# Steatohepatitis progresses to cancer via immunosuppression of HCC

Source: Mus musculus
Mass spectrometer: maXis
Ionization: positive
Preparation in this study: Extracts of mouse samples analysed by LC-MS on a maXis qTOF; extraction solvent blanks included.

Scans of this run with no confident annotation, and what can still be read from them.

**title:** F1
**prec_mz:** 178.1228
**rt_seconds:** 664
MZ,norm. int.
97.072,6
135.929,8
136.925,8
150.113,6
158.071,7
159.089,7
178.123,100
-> Best ion formula, uncertain: C11H16NO+.

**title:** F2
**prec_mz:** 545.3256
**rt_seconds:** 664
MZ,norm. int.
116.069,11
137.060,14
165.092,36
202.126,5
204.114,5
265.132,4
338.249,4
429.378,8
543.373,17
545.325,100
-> Small ions: 137.060 C8H9O2+. No formula scored well. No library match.

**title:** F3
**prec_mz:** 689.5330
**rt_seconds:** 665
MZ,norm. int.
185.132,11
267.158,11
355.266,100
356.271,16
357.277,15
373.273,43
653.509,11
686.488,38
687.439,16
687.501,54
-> Best ion formula, uncertain: C42H73O7+. This scan alone may not settle the call.

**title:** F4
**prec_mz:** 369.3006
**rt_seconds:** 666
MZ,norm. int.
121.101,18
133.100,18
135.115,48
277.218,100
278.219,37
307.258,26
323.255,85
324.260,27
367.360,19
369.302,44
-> Best ion formula, uncertain: C22H41O4+. Much of the strong signal is not assigned to this ion.

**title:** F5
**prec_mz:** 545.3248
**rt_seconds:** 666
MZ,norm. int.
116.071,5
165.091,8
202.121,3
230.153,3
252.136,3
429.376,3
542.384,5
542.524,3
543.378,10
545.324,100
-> Small ions: 116.071 C5H10NO2+. No formula scored well. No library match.

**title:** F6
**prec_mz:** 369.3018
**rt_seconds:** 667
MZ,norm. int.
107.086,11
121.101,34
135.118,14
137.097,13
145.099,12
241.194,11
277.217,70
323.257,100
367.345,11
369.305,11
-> Best ion formula, uncertain: C22H41O4+.
Possible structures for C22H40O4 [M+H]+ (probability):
- diethyl 2-pentadecylidenepropanedioate, CCCCCCCCCCCCCCC=C(C(=O)OCC)C(=O)OCC (0.19)
- diethyl (Z)-octadec-9-enedioate, CCOC(=O)CCCCCCCC=CCCCCCCCC(=O)OCC (0.18)
- diethyl (Z)-2-butyl-3-decylbut-2-enedioate, CCCCCCCCCCC(C(=O)OCC)=C(CCCC)C(=O)OCC (0.05)
- diethyl (Z)-2-hexyl-3-octylbut-2-enedioate, CCCCCCCCC(C(=O)OCC)=C(CCCCCC)C(=O)OCC (0.04)
- something else (0.54)
Peaks:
- 107.086 = C8H11+
- 121.101 = C9H13+
- 137.097 = C9H13O+
- 323.257 = C20H35O3+

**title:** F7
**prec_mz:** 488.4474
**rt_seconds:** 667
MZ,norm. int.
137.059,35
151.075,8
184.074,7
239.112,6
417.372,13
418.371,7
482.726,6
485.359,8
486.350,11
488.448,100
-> Best ion formula, uncertain: C32H58NO2+.

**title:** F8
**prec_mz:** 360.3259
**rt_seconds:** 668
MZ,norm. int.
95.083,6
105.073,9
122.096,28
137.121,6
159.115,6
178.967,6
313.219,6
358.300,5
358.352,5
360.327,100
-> Ion formula C24H42NO+; adduct and structure open. This scan alone may not settle the call.

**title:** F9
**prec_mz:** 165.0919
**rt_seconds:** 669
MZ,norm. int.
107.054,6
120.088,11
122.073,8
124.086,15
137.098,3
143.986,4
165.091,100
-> Best ion formula, uncertain: C10H13O2+. May be an in-source fragment.

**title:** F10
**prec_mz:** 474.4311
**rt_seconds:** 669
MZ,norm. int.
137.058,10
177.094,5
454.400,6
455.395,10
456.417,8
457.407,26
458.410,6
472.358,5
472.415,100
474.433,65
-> Best ion formula, uncertain: C31H56NO2+. This scan alone may not settle the call.

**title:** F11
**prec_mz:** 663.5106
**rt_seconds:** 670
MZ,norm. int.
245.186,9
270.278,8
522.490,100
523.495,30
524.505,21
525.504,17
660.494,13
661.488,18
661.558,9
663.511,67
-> Tentatively the lipid PE-Cer 33:1;O3 (C35H71N2O7P, [M+H]+).
Peaks:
- 245.186 = C12H25N2O3+
- 270.278 = C17H36NO+
- 522.490 = C33H64NO3+
- 524.505 = C33H66NO3+
- 663.511 = C35H72N2O7P+ (precursor)

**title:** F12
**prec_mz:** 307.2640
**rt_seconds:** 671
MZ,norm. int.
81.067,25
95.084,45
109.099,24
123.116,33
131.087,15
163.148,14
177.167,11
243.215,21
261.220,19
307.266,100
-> Mass differences fit C2H6O to 261.220. Small ions: 163.148 C12H19+, 123.116 C9H15+. No formula scored well. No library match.

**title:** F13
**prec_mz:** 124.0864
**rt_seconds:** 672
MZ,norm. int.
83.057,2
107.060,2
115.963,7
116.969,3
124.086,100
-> Reads as inorganic or metal-containing ion. This scan alone may not settle the call.

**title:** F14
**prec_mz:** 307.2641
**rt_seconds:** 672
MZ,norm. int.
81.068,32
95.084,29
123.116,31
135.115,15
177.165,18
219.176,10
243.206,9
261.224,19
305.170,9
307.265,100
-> Ion formula C20H35O2+; adduct and structure open.

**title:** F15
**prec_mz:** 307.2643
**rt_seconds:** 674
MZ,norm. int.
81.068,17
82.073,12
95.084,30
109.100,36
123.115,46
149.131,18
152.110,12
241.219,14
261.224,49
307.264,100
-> Ion formula C20H35O2+; adduct and structure open.

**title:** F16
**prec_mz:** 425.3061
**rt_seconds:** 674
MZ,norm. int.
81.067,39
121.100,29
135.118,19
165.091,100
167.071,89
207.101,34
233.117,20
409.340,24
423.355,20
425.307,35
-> Best ion formula, uncertain: C28H41O3+.
Peaks:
- 121.100 = C9H13+
- 165.091 = C10H13O2+
- 167.071 = C9H11O3+
- 207.101 = C12H15O3+
- 233.117 = C14H17O3+
- 425.307 = C28H41O3+ (precursor)

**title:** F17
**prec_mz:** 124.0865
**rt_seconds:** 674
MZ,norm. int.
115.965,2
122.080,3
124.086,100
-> Best ion formula, uncertain: C6H10N3+. This scan alone may not settle the call.

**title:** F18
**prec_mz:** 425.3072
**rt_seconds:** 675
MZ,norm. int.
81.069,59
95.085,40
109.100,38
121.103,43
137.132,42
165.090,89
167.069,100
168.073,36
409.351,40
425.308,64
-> Best ion formula, uncertain: C28H41O3+. This scan alone may not settle the call.

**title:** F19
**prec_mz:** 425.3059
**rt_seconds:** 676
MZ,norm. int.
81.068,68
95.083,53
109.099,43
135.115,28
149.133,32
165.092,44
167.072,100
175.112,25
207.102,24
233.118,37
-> Best ion formula, uncertain: C28H41O3+. This scan alone may not settle the call.

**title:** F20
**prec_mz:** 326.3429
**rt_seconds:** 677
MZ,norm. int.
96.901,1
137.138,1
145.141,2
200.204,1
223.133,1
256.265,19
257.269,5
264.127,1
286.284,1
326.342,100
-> Ion formula C21H44NO+; adduct and structure open. This scan alone may not settle the call.

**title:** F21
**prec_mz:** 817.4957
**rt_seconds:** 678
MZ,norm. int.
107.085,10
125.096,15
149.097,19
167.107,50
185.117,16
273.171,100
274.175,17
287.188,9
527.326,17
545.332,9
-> Small ions: 149.097 C10H13O+, 125.096 C8H13O+, 107.085 C8H11+. No formula scored well. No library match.

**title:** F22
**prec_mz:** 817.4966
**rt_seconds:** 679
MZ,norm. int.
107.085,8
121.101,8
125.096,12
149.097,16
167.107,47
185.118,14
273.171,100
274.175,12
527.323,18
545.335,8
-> Small ions: 167.107 C10H15O2+, 149.097 C10H13O+, 121.101 C9H13+, 107.085 C8H11+. No formula scored well. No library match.

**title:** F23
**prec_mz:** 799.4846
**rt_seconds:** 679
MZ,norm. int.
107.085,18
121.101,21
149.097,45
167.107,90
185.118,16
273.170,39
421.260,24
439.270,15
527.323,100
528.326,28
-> Small ions: 167.107 C10H15O2+, 121.101 C9H13+, 107.085 C8H11+. No formula scored well. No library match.

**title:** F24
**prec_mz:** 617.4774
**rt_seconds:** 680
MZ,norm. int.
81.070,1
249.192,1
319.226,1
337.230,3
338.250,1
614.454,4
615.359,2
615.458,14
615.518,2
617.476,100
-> Best ion formula, uncertain: C36H66NaO6+.

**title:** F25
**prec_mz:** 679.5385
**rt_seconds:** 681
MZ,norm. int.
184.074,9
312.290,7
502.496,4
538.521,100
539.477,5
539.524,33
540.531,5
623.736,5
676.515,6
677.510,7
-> Best ion formula, uncertain: C36H76N2O7P+. Class: Organic phosphoric acids and derivatives.
Peaks:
- 184.074 = C5H15NO4P+
- 312.290 = C19H38NO2+
- 502.496 = C34H64NO+
- 538.521 = C34H68NO3+
- 539.477 = C32H63N2O4+

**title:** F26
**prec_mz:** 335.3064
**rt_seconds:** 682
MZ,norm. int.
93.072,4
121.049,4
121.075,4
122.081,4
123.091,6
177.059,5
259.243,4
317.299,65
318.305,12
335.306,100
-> Best ion formula, uncertain: C21H39N2O+. This scan alone may not settle the call.

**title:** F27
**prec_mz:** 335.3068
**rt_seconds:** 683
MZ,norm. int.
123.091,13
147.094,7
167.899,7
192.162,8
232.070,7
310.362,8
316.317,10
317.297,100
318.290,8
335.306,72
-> Best ion formula, uncertain: C21H39N2O+. This scan alone may not settle the call.

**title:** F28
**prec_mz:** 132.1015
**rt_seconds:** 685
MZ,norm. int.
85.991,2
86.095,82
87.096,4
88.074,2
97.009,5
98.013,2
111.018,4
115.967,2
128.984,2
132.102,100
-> Best ion formula, uncertain: C6H14NO2+. This scan alone may not settle the call.

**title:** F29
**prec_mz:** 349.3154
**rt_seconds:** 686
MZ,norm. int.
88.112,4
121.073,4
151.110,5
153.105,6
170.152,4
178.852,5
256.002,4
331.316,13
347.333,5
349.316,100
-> Small ions: 88.112 C5H14N+. No formula scored well. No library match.

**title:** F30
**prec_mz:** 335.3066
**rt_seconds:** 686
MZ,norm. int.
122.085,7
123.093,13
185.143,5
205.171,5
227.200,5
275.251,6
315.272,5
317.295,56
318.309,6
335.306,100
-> Best ion formula, uncertain: C21H39N2O+.
Peaks:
- 123.093 = C7H11N2+
- 205.171 = C13H21N2+
- 317.295 = C21H37N2+
- 335.306 = C21H39N2O+ (precursor)

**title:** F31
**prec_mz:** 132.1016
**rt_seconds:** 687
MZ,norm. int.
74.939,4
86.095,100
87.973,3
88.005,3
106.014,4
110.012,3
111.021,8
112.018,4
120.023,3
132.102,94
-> Best ion formula, uncertain: C6H14NO2+. This scan alone may not settle the call.

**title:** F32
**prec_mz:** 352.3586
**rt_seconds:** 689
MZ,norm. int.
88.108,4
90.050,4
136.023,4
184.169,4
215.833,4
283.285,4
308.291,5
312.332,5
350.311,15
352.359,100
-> Best ion formula, uncertain: C23H46NO+. This scan alone may not settle the call.

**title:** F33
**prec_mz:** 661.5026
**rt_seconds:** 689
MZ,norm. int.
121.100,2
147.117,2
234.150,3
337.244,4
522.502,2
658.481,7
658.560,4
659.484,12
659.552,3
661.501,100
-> Small ions: 147.117 C11H15+, 121.100 C9H13+. No formula scored well. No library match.

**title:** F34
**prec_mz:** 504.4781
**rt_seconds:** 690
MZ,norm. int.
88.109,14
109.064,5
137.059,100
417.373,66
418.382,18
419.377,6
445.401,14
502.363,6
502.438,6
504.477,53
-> Mass differences fit C3H9N to 445.401. Formula candidates: C33H62NO2+ 0.66. If C33H62NO2+: main product ions: 417.373 C28H49O2+, 137.059 C8H9O2+. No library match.
